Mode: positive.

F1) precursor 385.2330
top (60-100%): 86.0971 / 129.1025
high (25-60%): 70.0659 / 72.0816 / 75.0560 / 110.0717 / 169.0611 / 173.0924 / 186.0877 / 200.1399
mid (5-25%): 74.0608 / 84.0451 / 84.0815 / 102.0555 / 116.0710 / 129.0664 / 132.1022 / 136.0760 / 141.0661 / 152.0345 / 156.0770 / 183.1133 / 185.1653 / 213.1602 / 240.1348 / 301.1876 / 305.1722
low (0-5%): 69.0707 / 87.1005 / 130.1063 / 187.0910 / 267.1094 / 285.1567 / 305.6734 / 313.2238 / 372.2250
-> Small ions: 173.0924 C7H13N2O3+, 86.0971 C5H12N+, 75.0560 C2H7N2O+. Often a marker: 86.0971 (leucine or isoleucine immonium); isomers are possible. Retention time: 7.3 min.

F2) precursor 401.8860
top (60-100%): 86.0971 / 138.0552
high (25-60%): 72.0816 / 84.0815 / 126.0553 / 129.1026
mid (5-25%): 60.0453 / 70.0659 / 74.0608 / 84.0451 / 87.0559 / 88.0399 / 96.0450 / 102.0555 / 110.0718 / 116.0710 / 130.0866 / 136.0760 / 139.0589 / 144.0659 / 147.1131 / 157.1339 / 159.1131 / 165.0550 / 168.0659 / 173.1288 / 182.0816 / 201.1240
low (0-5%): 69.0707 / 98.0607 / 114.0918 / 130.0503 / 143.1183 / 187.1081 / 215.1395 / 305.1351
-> Small ions: 86.0971 C5H12N+, 84.0815 C5H10N+, 72.0816 C4H10N+. Often a marker: 86.0971 (leucine or isoleucine immonium), 84.0815 (lysine or pipecolate immonium); isomers are possible. Retention time: 7.3 min.

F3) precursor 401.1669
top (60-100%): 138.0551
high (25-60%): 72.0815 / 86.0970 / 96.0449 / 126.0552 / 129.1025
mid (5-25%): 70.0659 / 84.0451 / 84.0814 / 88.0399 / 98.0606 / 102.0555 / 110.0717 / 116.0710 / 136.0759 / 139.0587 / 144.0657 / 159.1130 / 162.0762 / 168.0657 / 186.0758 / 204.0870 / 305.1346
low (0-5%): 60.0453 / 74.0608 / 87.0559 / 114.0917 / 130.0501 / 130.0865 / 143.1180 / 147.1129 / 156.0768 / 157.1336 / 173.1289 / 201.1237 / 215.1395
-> Tentative composition C16H25N4O8+. Confidence 0.63. Retention time: 7.3 min.

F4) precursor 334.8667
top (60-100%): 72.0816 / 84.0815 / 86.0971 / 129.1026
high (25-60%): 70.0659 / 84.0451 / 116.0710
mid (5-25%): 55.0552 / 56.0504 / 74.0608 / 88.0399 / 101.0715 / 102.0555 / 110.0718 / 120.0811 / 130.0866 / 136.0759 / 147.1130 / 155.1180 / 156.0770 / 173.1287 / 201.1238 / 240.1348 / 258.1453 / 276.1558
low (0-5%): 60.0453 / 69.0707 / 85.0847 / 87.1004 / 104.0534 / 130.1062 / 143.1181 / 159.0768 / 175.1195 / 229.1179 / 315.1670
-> Small ions: 86.0971 C5H12N+, 84.0815 C5H10N+, 72.0816 C4H10N+. Often a marker: 86.0971 (leucine or isoleucine immonium), 84.0815 (lysine or pipecolate immonium); isomers are possible. Retention time: 7.3 min.

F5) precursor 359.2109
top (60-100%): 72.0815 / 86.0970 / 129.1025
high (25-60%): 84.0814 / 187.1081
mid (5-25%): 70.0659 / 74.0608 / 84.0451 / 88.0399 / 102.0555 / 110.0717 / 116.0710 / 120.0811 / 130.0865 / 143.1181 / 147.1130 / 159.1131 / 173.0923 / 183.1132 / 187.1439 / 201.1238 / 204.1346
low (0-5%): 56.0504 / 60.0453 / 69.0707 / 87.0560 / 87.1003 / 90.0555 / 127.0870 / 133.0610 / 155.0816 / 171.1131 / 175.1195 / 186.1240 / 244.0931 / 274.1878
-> Small ions: 86.0970 C5H12N+, 84.0814 C5H10N+, 72.0815 C4H10N+. Often a marker: 86.0970 (leucine or isoleucine immonium), 84.0814 (lysine or pipecolate immonium); isomers are possible. Ranked ion formulas (unconfirmed): C16H31N4O3S+ (score 0.24, explains 100%). Retention time: 7.3 min.

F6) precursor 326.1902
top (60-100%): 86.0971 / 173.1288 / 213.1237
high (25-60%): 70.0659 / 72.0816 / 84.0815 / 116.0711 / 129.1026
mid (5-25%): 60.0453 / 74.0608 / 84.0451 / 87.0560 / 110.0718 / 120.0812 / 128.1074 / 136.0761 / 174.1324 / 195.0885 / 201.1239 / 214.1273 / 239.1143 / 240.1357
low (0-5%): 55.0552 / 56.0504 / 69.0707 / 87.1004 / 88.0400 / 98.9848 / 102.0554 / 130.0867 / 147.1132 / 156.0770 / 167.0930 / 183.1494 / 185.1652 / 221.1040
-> Small ions: 86.0971 C5H12N+, 84.0815 C5H10N+, 70.0659 C4H8N+. Often a marker: 86.0971 (leucine or isoleucine immonium), 84.0815 (lysine or pipecolate immonium), 70.0659 (proline immonium); isomers are possible. Retention time: 7.3 min.

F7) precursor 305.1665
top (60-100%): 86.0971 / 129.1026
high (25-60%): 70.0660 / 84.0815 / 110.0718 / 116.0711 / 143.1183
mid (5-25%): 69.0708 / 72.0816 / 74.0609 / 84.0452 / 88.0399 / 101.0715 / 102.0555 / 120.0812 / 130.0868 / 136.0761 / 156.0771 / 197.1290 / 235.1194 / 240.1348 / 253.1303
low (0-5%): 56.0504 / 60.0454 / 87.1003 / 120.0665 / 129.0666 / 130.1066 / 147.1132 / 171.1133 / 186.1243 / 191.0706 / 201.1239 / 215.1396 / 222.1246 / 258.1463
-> Small ions: 86.0971 C5H12N+, 84.0815 C5H10N+, 70.0660 C4H8N+. Often a marker: 86.0971 (leucine or isoleucine immonium), 84.0815 (lysine or pipecolate immonium), 70.0660 (proline immonium); isomers are possible. Ranked ion formulas (unconfirmed): C20H21N2O+ (score 0.10, explains 69%). Retention time: 7.3 min.

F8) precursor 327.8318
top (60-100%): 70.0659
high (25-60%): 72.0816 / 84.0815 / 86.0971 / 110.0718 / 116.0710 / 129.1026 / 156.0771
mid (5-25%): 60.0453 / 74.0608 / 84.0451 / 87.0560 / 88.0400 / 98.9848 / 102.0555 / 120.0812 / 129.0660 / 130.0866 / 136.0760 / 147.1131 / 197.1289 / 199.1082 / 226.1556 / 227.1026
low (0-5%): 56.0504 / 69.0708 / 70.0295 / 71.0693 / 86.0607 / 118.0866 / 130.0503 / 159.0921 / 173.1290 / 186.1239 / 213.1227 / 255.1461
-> Small ions: 86.0971 C5H12N+, 84.0815 C5H10N+, 70.0659 C4H8N+. Often a marker: 86.0971 (leucine or isoleucine immonium), 84.0815 (lysine or pipecolate immonium), 70.0659 (proline immonium); isomers are possible. Retention time: 7.4 min.

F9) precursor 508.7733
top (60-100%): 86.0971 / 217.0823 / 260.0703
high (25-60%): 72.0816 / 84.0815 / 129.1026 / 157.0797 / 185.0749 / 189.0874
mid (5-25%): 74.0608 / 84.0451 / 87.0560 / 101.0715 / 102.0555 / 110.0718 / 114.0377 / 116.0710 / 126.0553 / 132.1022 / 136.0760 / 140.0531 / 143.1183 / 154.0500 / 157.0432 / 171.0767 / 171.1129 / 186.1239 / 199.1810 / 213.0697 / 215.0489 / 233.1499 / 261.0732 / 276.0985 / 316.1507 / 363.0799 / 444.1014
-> Small ions: 86.0971 C5H12N+, 84.0815 C5H10N+, 72.0816 C4H10N+. Often a marker: 86.0971 (leucine or isoleucine immonium), 84.0815 (lysine or pipecolate immonium); isomers are possible. Retention time: 7.4 min.

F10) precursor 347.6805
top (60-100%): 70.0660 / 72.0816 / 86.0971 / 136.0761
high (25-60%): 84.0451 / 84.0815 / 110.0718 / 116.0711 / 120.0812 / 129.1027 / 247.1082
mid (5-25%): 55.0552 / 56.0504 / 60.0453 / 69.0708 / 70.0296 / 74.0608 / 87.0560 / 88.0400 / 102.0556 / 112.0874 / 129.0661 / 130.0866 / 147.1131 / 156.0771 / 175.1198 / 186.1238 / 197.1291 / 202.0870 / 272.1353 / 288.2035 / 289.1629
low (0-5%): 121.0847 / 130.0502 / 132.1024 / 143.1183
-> Small ions: 86.0971 C5H12N+, 72.0816 C4H10N+, 70.0660 C4H8N+. Often a marker: 86.0971 (leucine or isoleucine immonium), 70.0660 (proline immonium); isomers are possible. Retention time: 7.4 min.

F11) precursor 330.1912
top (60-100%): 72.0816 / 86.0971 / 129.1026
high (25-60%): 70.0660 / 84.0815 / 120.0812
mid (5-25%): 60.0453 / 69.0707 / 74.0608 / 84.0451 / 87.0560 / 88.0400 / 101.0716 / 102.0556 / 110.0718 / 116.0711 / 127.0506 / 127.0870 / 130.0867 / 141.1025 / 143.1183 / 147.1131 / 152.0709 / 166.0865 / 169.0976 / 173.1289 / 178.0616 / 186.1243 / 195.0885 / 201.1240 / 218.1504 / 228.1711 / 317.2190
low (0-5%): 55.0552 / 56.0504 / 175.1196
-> Small ions: 86.0971 C5H12N+, 84.0815 C5H10N+, 72.0816 C4H10N+. Often a marker: 86.0971 (leucine or isoleucine immonium), 84.0815 (lysine or pipecolate immonium); isomers are possible. Retention time: 7.4 min.

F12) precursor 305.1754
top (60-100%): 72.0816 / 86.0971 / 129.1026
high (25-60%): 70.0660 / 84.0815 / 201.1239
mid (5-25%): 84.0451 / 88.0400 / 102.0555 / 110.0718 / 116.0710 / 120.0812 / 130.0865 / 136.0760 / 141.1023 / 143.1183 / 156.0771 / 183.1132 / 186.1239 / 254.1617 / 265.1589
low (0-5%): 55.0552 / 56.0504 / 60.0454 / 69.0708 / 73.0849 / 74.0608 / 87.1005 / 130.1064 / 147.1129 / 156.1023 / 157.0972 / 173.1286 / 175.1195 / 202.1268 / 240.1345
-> Small ions: 86.0971 C5H12N+, 84.0815 C5H10N+, 72.0816 C4H10N+. Often a marker: 86.0971 (leucine or isoleucine immonium), 84.0815 (lysine or pipecolate immonium); isomers are possible. Retention time: 7.4 min.

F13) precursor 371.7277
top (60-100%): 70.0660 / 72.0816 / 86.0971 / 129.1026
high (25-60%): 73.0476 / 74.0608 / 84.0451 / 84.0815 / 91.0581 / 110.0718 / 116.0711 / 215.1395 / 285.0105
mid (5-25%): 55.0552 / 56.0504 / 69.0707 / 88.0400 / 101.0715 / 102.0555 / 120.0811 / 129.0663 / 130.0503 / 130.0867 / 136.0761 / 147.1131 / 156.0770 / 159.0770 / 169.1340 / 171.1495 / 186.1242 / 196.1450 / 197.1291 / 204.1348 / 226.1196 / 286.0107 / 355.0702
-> Small ions: 86.0971 C5H12N+, 72.0816 C4H10N+, 70.0660 C4H8N+. Often a marker: 86.0971 (leucine or isoleucine immonium), 70.0660 (proline immonium); isomers are possible. Retention time: 7.5 min.

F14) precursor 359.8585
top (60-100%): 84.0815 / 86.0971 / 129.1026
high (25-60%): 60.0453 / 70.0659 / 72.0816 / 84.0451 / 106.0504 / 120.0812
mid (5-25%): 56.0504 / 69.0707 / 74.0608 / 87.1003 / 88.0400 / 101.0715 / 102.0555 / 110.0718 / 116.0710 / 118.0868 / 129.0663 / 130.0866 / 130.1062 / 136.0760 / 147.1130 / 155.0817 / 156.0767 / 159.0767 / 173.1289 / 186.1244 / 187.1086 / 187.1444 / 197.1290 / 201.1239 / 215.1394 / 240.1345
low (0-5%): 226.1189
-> Small ions: 86.0971 C5H12N+, 84.0815 C5H10N+, 70.0659 C4H8N+. Often a marker: 86.0971 (leucine or isoleucine immonium), 84.0815 (lysine or pipecolate immonium), 70.0659 (proline immonium); isomers are possible. Retention time: 7.6 min.

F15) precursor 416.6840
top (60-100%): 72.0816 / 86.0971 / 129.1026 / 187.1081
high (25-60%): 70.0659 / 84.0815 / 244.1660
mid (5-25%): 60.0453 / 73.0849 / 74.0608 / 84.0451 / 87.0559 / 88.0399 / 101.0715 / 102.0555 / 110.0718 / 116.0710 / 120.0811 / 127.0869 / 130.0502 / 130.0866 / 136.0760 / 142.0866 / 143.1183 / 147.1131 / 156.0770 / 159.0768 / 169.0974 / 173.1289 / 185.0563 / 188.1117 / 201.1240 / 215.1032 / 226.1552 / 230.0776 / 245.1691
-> Small ions: 86.0971 C5H12N+, 84.0815 C5H10N+, 72.0816 C4H10N+. Often a marker: 84.0815 (lysine or pipecolate immonium); isomers are possible. Retention time: 7.6 min.

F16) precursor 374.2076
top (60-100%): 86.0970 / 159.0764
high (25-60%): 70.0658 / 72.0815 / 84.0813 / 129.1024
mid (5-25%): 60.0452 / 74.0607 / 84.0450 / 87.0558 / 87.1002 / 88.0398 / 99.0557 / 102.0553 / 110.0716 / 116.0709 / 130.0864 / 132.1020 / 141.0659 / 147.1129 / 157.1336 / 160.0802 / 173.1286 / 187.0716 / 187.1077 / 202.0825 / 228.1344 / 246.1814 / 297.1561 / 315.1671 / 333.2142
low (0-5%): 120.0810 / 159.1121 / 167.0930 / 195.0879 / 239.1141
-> Small ions: 159.0764 C6H11N2O3+, 86.0970 C5H12N+, 84.0813 C5H10N+. Often a marker: 86.0970 (leucine or isoleucine immonium), 84.0813 (lysine or pipecolate immonium); isomers are possible. Ranked ion formulas (unconfirmed): C20H28N3O4+ (score 0.49, explains 97%). Retention time: 7.6 min.

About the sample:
Source: Mus musculus
MS platform: Q-Exactive
Study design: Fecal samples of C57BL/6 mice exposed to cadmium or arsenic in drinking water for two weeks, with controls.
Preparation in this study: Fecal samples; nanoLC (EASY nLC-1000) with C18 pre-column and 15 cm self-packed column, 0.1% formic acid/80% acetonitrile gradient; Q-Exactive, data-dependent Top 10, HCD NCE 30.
Sample: method: nanoLC Q-Exactive positive DDA; medium: drinking water; strain: C57BL/6; material: feces; time: 2 weeks exposure
Project: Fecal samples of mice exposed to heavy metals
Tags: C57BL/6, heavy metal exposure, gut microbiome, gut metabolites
